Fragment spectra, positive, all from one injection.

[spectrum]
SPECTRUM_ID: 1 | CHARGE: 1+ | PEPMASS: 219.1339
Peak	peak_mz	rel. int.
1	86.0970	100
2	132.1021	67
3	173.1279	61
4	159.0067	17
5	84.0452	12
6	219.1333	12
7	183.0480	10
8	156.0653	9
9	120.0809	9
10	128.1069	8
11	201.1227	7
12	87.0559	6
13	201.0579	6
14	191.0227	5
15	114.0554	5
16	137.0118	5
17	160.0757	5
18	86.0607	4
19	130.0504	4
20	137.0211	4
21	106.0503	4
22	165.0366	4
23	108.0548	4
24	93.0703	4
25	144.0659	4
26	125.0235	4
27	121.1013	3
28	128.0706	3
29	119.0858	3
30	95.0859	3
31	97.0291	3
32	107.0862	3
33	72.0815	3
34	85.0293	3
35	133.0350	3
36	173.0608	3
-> [M+H]+ of C9H18N2O4; a weak lead is Serylleucine, CC(C)CC(NC(=O)C(N)CO)C(=O)O or something close to it. Eluted at 2.5 min.
Structure candidates for C9H18N2O4 [M+H]+, most likely first: Serylleucine, CC(C)CC(NC(=O)C(N)CO)C(=O)O, p=67% | Ser-Ile, CCC(C)C(NC(=O)C(N)CO)C(=O)O, p=5% | not listed, p=28%
Peaks: 84.0452 = C4H6NO+ (C5H13NO3 lost) | 86.0607 = C4H8NO+ (C5H11NO3 lost) | 86.0970 = C5H12N+ (C4H7NO4 lost) | 87.0559 = C3H7N2O+ (C6H12O3 lost) | 106.0503 = C3H8NO3+ (C6H11NO lost) | 114.0554 = C5H8NO2+ (C4H11NO2 lost) | 120.0809 = C8H10N+ (CH9NO4 lost) | 128.1069 = C7H14NO+ (C2H5NO3 lost) | 130.0504 = C5H8NO3+ (C4H11NO lost) | 132.1021 = C6H14NO2+ (C3H5NO2 lost) | 156.0653 = C7H10NO3+ (C2H9NO lost) | 173.1279 = C8H17N2O2+ (CH2O2 lost) | 219.1333 = C9H19N2O4+ precursor

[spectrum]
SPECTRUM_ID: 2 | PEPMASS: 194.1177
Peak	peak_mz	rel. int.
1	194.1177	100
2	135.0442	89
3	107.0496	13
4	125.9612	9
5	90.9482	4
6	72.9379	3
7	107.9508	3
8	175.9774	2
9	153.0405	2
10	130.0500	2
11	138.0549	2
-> Ion formula C11H16NO2+; adduct and structure open. This scan alone may not settle the call. Eluted at 2.6 min.
Peaks: 107.0496 = C7H7O+ (C4H9NO lost) | 135.0442 = C8H7O2+ (C3H9N lost) | 194.1177 = C11H16NO2+ precursor

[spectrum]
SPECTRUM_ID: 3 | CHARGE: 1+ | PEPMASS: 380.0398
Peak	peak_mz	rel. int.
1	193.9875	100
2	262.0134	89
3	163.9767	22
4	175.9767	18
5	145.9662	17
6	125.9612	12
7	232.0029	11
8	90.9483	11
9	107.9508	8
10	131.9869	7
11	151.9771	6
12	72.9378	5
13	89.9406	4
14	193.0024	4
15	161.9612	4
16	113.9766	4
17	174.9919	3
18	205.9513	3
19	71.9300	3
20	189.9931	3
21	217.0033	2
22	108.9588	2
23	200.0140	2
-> Reads as inorganic or metal-containing ion. Eluted at 2.5 min.

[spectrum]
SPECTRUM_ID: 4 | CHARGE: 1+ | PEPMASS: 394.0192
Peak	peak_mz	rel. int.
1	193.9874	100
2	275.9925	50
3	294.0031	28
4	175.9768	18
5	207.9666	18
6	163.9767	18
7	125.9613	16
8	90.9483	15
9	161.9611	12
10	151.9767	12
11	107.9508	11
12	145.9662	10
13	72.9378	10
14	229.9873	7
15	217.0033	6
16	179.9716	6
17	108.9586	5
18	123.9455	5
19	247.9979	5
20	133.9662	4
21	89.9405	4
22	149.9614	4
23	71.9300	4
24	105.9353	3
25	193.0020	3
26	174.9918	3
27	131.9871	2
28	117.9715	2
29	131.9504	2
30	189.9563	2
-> Formula candidates: C11H12N3O11S+ 0.09. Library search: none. Eluted at 2.5 min.

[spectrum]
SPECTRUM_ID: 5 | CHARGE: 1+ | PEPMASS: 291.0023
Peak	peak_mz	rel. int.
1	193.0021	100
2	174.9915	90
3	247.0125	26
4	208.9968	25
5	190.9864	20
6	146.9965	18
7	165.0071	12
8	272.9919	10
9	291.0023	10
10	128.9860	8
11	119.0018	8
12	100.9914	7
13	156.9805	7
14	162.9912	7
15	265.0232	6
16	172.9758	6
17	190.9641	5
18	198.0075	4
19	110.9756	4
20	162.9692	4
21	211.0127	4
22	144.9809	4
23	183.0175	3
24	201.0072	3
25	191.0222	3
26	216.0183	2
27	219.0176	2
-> Precursor loses H2O to 272.9919, CO2 to 247.0125. No confident formula. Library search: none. Eluted at 2.4 min.

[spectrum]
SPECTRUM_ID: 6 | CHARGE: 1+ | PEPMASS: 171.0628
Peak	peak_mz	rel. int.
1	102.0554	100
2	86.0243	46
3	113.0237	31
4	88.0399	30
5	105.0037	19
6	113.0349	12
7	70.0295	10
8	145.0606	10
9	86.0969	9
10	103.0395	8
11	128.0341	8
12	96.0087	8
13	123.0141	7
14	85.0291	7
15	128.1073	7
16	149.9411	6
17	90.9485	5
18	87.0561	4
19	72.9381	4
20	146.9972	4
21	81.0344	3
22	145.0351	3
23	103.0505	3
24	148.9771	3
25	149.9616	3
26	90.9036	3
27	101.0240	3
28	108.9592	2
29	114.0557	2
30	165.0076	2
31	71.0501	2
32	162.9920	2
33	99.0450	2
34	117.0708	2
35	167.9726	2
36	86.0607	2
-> Small ions: 128.0341 C5H6NO3+, 113.0349 C4H5N2O2+, 113.0237 C5H5O3+, 103.0395 C4H7O3+, 102.0554 C4H8NO2+, 96.0087 C4H2NO2+. No confident formula. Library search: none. Eluted at 2.6 min.

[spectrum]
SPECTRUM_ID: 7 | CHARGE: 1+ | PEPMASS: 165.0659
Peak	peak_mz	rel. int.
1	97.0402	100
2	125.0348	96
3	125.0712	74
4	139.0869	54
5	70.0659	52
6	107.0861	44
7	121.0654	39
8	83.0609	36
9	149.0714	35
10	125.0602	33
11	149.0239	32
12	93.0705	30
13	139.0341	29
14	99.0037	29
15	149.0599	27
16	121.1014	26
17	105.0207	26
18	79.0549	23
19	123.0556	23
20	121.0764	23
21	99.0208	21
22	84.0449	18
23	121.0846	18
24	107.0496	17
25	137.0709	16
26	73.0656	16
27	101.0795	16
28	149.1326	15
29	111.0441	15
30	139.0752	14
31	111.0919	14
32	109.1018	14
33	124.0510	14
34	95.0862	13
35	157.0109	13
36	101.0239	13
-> Ion formula probably C8H9N2O2+. May be an in-source fragment. Eluted at 2.5 min.
Peaks: 79.0549 = C6H7+ (C2H2N2O2 lost) | 83.0609 = C4H7N2+ (C4H2O2 lost) | 84.0449 = C4H6NO+ (C4H3NO lost) | 93.0705 = C7H9+ (CN2O2 lost) | 97.0402 = C4H5N2O+ (C4H4O lost) | 107.0496 = C7H7O+ (CH2N2O lost) | 111.0441 = C6H7O2+ (C2H2N2 lost) | 121.0764 = C7H9N2+ (CO2 lost) | 123.0556 = C6H7N2O+ (C2H2O lost) | 125.0348 = C5H5N2O2+ (C3H4 lost) | 125.0602 = C7H9O2+ (CN2 lost) | 137.0709 = C7H9N2O+ (CO lost)

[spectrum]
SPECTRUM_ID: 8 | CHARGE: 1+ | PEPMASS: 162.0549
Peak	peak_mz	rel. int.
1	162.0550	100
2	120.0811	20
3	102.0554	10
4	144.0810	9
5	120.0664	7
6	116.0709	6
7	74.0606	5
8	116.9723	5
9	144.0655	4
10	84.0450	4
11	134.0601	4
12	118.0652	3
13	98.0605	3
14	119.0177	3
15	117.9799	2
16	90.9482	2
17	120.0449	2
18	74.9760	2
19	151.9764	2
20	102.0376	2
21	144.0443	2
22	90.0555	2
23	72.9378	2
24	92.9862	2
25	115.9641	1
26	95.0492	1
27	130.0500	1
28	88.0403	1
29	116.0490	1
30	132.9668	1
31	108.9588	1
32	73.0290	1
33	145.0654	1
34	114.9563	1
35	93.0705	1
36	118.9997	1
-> Ion formula probably C9H8NO2+. Eluted at 2.5 min.

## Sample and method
Organism listed for the study: Streptomyces
Mass spectrometer: Q Exactive
Genotype: wild type
Extract: methanol
Dataset: Comparative genomics metabolomics analysis of Streptomyces species
